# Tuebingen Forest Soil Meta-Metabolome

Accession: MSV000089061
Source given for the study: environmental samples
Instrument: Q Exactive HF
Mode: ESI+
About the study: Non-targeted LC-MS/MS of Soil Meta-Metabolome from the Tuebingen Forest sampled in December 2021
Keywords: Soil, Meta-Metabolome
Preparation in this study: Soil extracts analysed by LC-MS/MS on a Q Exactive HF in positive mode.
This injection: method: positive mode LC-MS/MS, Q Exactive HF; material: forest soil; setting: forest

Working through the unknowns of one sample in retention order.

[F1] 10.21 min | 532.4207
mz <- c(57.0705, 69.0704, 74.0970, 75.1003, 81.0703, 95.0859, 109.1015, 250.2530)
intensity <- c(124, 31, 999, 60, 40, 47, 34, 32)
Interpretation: Ranked ion formulas (unconfirmed): C29H58NO7+ 0.61. Under C29H58NO7+: fragments: 95.0859 C7H11+, 81.0703 C6H9+, 57.0705 C4H9+.

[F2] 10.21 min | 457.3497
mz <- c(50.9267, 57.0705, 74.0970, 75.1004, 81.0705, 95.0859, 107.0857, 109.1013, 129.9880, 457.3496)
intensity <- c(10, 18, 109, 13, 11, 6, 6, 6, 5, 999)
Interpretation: The ion is C24H50NaO6+. Another ion of the same compound would help confirm this.

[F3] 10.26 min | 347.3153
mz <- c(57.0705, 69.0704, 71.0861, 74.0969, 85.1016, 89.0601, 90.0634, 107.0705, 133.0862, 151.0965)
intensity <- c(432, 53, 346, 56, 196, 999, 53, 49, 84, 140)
ann <- c("C4H9+", "C5H9+", "C5H11+", NA, "C6H13+", NA, NA, "C4H11O3+", NA, "C6H15O4+")
Interpretation: Tentatively 2-[2-(2-tetradecoxyethoxy)ethoxy]ethanol, CCCCCCCCCCCCCCOCCOCCOCCO or a related isomer (C20H42O4, [M+H]+). Likely class: Organooxygen compounds. (p = 0.70).
Chance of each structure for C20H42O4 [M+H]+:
- 2-[2-(2-tetradecoxyethoxy)ethoxy]ethanol, CCCCCCCCCCCCCCOCCOCCOCCO (0.70)
- none of these (0.30)

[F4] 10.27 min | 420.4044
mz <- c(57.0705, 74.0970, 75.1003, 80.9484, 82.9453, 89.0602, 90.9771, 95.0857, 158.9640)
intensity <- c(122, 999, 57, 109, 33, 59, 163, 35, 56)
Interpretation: Small ions: 89.0602 C4H9O2+, 74.0970 C4H12N+.

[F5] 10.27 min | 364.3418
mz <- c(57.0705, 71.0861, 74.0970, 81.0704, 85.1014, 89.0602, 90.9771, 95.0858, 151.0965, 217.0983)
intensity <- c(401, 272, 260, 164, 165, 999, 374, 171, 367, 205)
ann <- c("C4H9+", "C5H11+", NA, "C6H9+", "C6H13+", NA, NA, "C7H11+", "C6H15O4+", NA)
Interpretation: The ion is C20H46NO4+. Likely class: Organooxygen compounds. A better scan would help confirm this. (p = 0.97)

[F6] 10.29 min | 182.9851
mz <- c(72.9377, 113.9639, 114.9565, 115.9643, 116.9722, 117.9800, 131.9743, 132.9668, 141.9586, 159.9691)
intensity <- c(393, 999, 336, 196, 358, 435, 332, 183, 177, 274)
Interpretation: Reads as inorganic or metal-containing ion. (p = 0.65)

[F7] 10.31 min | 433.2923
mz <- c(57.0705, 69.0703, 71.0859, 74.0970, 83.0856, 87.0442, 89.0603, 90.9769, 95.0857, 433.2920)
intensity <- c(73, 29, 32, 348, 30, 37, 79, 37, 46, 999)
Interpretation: Small ions: 95.0857 C7H11+, 89.0603 C4H9O2+, 87.0442 C4H7O2+, 83.0856 C6H11+, 74.0970 C4H12N+, 71.0859 C5H11+, 69.0703 C5H9+.

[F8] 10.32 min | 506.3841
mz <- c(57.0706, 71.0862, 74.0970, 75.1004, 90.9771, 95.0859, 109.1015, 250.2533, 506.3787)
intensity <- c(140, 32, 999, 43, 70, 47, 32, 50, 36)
ann <- c("C4H9+", NA, "C4H12N+", NA, NA, "C7H11+", NA, "C17H32N+", NA)
Interpretation: Tentative composition C30H52NO5+. (p = 0.73)

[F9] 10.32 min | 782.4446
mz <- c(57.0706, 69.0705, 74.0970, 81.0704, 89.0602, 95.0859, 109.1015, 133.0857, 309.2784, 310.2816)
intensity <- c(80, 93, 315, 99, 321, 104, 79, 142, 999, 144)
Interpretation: Small ions: 109.1015 C8H13+, 95.0859 C7H11+, 89.0602 C4H9O2+, 81.0704 C6H9+, 74.0970 C4H12N+.

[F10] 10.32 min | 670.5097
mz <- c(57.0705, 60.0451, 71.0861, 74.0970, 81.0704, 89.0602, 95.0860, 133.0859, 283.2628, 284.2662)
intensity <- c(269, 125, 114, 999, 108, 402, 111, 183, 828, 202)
ann <- c("C4H9+", "C2H6NO+", "C5H11+", "C4H12N+", "C6H9+", "C4H9O2+", "C7H11+", NA, "C18H35O2+", NA)
Interpretation: Tentative composition C34H72NO11+. Another ion of the same compound would help confirm this. (p = 0.89)

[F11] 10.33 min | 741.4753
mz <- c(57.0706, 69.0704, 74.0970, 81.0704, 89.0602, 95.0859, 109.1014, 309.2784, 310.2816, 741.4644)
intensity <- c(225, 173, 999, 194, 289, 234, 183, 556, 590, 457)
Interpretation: Small ions: 109.1014 C8H13+, 95.0859 C7H11+, 89.0602 C4H9O2+, 81.0704 C6H9+, 74.0970 C4H12N+, 69.0704 C5H9+.

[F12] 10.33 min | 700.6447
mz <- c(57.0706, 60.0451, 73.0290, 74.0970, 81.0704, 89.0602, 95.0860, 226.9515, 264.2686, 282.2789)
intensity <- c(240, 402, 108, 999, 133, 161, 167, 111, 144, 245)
ann <- c("C4H9+", "C2H6NO+", "C3H5O2+", "C4H12N+", "C6H9+", NA, "C7H11+", NA, "C18H34N+", "C18H36NO+")
Interpretation: Tentatively the lipid Cer 42:0;O5 (C42H85NO6, [M+H]+). (p = 0.58)

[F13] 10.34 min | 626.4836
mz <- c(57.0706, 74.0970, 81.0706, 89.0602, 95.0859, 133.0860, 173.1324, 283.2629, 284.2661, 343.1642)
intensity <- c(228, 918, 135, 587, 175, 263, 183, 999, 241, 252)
ann <- c("C4H9+", NA, "C6H9+", "C4H9O2+", "C7H11+", NA, "C13H17+", "C18H35O2+", NA, NA)
Interpretation: The ion is C32H68NO10+. Likely class: Fatty Acyls. A better scan would help confirm this. (p = 0.96)

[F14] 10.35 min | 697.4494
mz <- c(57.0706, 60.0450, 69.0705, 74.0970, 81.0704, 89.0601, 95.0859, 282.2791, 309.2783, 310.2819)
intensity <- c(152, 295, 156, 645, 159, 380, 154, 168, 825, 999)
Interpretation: Small ions: 95.0859 C7H11+, 89.0601 C4H9O2+, 81.0704 C6H9+, 74.0970 C4H12N+, 69.0705 C5H9+.

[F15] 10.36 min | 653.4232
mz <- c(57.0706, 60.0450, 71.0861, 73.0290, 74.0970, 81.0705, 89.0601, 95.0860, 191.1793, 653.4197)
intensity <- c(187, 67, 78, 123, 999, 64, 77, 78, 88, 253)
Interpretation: Small ions: 95.0860 C7H11+, 89.0601 C4H9O2+, 74.0970 C4H12N+, 73.0290 C3H5O2+, 71.0861 C5H11+.

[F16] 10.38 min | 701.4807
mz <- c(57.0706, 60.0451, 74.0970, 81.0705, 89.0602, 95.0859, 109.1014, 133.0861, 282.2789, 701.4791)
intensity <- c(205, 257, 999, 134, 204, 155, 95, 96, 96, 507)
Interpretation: The ion is C36H70NaO11+. Another ion of the same compound would help confirm this. Much of the strong signal is not assigned to this ion.

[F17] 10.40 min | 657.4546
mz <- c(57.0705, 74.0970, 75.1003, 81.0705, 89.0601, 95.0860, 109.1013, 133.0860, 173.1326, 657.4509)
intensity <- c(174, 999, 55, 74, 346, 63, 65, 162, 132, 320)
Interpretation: The ion is C34H66NaO10+. Another ion of the same compound would help confirm this.

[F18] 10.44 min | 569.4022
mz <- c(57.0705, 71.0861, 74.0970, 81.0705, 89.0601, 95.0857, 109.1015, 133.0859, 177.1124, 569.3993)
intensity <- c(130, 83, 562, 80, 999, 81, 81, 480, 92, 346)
ann <- c("C4H9+", "C5H11+", NA, "C6H9+", NA, "C7H11+", "C8H13+", NA, NA, "C30H58NaO8+ precursor")
Interpretation: Tentatively CCCCCCCCC=CCCCCCCCC(=O)OCCOCCOCCOCCOCCOCCO or a related isomer (C30H58O8, [M+Na]+). Another ion of the same compound would help confirm this. (p = 0.51)

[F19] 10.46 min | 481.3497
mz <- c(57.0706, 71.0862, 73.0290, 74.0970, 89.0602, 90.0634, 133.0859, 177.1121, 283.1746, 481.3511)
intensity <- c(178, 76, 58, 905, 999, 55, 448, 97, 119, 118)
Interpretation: Small ions: 89.0602 C4H9O2+, 74.0970 C4H12N+.

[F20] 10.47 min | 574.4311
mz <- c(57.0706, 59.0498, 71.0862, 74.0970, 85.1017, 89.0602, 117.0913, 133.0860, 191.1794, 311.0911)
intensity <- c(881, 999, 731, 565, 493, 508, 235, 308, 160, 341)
ann <- c("C4H9+", "C3H7O+", "C5H11+", NA, "C6H13+", NA, "C6H13O2+", NA, "C14H23+", NA)
Interpretation: Tentative composition C31H60NO8+. This spectrum alone may not be enough to confirm it. (p = 0.61)

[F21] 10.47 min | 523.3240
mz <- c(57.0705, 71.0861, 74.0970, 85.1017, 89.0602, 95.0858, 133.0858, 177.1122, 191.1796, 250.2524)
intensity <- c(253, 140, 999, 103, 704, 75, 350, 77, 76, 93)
ann <- c("C4H9+", "C5H11+", NA, "C6H13+", NA, "C7H11+", NA, NA, "C14H23+", NA)
Interpretation: Likely formula C27H48O8 ([M+Na]+, ion C27H48NaO8+). (p = 0.92)

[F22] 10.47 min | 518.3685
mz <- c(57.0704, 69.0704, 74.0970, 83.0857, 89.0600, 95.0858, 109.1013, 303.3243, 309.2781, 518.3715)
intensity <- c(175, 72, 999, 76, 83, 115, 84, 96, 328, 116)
ann <- c("C4H9+", "C5H9+", NA, "C6H11+", NA, "C7H11+", "C8H13+", NA, NA, "C27H52NO8+ precursor")
Interpretation: The ion is C27H52NO8+. A better scan would help confirm this. (p = 0.91)

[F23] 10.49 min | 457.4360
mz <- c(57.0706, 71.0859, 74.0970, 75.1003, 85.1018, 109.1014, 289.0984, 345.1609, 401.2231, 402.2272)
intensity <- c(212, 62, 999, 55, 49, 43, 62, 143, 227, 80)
ann <- c("C4H9+", "C5H11+", "C4H12N+", NA, "C6H13+", "C8H13+", NA, NA, NA, NA)
Interpretation: Tentative composition C27H57N2O3+. A better scan would help confirm this. (p = 0.69)

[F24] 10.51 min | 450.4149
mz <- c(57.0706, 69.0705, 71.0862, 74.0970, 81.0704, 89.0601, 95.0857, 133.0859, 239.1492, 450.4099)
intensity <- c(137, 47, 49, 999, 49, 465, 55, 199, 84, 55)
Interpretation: Small ions: 95.0857 C7H11+, 89.0601 C4H9O2+, 74.0970 C4H12N+.

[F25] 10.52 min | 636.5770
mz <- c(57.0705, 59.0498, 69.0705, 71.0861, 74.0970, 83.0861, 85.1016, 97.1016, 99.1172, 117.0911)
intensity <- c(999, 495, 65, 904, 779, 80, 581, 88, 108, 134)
ann <- c("C4H9+", "C3H7O+", "C5H9+", "C5H11+", NA, "C6H11+", "C6H13+", "C7H13+", "C7H15+", "C6H13O2+")
Interpretation: Tentative composition C36H78NO7+. (p = 0.75)

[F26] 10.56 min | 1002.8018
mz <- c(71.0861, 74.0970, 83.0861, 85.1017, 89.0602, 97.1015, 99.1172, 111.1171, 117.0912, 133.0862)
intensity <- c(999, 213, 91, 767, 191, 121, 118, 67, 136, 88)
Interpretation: Small ions: 117.0912 C6H13O2+, 111.1171 C8H15+, 99.1172 C7H15+, 97.1015 C7H13+, 89.0602 C4H9O2+, 85.1017 C6H13+, 83.0861 C6H11+, 74.0970 C4H12N+, 71.0861 C5H11+.

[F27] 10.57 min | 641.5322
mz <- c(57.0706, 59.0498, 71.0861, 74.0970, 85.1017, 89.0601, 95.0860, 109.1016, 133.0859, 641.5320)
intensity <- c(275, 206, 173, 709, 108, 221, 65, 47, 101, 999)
ann <- c("C4H9+", "C3H7O+", "C5H11+", NA, "C6H13+", NA, "C7H11+", "C8H13+", NA, "C36H74NaO7+ precursor")
Interpretation: Tentative composition C36H74NaO7+. Another ion of the same compound would help confirm this. (p = 0.73)

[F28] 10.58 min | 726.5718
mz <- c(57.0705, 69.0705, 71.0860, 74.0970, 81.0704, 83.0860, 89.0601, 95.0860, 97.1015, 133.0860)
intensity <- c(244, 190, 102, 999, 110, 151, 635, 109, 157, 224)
ann <- c("C4H9+", "C5H9+", "C5H11+", NA, "C6H9+", "C6H11+", NA, "C7H11+", "C7H13+", NA)
Interpretation: Tentative composition C38H80NO11+. (p = 0.82)

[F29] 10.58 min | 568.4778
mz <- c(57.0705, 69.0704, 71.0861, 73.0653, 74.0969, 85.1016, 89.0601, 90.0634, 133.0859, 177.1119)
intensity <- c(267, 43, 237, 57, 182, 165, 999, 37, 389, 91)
ann <- c("C4H9+", "C5H9+", "C5H11+", "C4H9O+", NA, "C6H13+", NA, NA, NA, NA)
Interpretation: Tentatively CCCCCCCCCCCCCCCCOCCOCCOCCOCCOCCOCCOCCO or a related isomer (C30H62O8, [M+NH4]+). Likely class: Organooxygen compounds. (p = 0.53).
Chance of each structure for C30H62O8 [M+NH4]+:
- CCCCCCCCCCCCCCCCOCCOCCOCCOCCOCCOCCOCCO (0.53)
- none of these (0.47)

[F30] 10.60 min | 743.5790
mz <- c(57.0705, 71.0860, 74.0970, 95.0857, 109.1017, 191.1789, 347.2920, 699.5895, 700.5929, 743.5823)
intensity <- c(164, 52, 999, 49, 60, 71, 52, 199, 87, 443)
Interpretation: Small ions: 109.1017 C8H13+, 74.0970 C4H12N+, 71.0860 C5H11+.
